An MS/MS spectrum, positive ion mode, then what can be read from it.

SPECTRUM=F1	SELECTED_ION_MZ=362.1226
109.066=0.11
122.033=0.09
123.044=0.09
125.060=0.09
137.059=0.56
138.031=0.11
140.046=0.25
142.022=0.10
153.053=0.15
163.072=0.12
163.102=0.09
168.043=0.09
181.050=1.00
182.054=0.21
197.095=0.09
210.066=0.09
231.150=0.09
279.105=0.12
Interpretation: Best ion formula, uncertain: C18H20NO7+. (p = 0.78). tR 2.9 min.
Fragment ions: 197.095: C14H13O+ (C4H7NO6 lost) | 181.050: C9H9O4+ (C9H11NO3 lost) | 138.031: C7H6O3+• | 137.059: C8H9O2+ | 125.060: C7H9O2+ | 123.044: C7H7O2+

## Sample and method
Species: Homo sapiens
MS platform: maXis
Clinical group: transplant recipients, chronic illness
Material: hand skin swab
Treatment: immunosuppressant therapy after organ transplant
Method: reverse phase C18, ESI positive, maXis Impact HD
Time: lab visit
Extract: methanol 100%
Side: Right
Data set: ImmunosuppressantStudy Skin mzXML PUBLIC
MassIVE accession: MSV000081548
